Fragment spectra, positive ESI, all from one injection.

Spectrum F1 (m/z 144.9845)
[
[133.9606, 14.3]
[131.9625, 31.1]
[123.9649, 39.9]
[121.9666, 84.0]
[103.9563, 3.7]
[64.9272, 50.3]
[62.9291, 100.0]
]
Likely inorganic or metal-containing ion. Confidence 0.80. Retention 53.5 min.

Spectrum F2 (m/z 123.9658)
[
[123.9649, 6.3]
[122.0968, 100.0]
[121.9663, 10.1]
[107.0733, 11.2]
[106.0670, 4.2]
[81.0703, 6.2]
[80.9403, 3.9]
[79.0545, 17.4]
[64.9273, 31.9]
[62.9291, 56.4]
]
Unassigned. Retention 53.5 min.

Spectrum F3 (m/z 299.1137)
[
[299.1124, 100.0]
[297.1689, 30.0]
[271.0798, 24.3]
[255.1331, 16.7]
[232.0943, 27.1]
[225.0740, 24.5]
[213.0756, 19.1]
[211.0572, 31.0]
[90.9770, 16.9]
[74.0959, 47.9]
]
Low-mass fragments fit 74.0959 C4H12N+. Retention 53.5 min.

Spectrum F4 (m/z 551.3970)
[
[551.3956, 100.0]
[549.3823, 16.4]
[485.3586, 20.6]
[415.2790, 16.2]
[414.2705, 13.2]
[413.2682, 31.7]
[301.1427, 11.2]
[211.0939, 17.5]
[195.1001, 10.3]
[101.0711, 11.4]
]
Low-mass fragments fit 101.0711 C4H9N2O+. Retention 53.6 min.

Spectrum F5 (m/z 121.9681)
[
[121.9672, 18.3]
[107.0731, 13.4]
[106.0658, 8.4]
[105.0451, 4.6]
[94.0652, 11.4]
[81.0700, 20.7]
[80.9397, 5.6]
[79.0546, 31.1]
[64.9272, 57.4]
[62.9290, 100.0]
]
Unknown. Retention 53.6 min.

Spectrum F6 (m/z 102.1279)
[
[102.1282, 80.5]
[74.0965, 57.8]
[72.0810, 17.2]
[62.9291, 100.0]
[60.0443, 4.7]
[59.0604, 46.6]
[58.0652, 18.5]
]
Likely formula C6H15N ([M+H]+, ion C6H16N+). Retention 53.6 min.

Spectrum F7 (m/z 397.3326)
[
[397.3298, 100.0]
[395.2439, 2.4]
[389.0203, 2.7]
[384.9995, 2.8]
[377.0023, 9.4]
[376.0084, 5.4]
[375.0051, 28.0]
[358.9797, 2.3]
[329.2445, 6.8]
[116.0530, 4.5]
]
Not annotated. Retention 53.7 min.

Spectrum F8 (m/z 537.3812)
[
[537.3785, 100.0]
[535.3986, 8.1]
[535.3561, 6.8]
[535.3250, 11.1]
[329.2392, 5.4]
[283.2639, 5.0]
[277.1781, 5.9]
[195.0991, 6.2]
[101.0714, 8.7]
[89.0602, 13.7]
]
Low-mass fragments fit 101.0714 C4H9N2O+, 89.0602 C4H9O2+. Commonly read as 89.0602 (polyethylene glycol unit), though other structures fit. Retention 53.7 min.

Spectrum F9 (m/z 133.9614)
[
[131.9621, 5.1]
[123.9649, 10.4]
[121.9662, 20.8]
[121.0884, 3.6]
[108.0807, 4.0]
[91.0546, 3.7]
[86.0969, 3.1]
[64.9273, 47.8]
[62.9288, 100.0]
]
Likely inorganic or metal-containing ion. Confidence 0.80. Retention 53.8 min.

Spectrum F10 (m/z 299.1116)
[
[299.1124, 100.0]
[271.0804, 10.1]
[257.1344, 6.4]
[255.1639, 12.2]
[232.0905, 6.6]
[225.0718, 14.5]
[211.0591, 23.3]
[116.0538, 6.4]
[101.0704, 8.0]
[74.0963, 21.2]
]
Losses from the precursor: C2H4 to 271.0804. Low-mass fragments fit 101.0704 C4H9N2O+, 74.0963 C4H12N+. Retention 53.8 min.

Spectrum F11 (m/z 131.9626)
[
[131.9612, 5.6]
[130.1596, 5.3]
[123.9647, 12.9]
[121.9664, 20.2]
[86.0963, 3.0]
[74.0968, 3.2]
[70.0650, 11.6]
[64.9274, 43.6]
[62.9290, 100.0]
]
Likely inorganic or metal-containing ion. Confidence 0.80. Retention 53.9 min.

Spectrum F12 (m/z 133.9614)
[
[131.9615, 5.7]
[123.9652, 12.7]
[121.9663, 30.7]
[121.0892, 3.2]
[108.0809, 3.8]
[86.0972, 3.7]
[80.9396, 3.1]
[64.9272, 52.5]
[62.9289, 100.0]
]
Likely inorganic or metal-containing ion. Confidence 0.80. Retention 53.9 min.

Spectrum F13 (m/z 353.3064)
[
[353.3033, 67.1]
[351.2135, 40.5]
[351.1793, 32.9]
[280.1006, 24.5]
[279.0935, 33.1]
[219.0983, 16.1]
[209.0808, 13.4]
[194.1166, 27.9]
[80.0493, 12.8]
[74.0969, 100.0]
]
Low-mass fragments fit 80.0493 C5H6N+, 74.0969 C4H12N+. Retention 53.9 min.

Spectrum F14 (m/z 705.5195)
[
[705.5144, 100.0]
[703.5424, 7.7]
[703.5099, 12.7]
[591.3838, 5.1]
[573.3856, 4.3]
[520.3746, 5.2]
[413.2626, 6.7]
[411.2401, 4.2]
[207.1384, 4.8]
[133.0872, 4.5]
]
Low-mass fragments fit 133.0872 C6H13O3+. Commonly read as 133.0872 (polyethylene glycol unit), though other structures fit. Retention 54.0 min.

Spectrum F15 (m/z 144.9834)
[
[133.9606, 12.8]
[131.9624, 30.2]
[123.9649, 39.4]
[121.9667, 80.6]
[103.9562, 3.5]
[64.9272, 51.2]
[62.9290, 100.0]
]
Likely inorganic or metal-containing ion. Confidence 0.80. Retention 54.0 min.

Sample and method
MS platform: maXis
Run type: blank
Study: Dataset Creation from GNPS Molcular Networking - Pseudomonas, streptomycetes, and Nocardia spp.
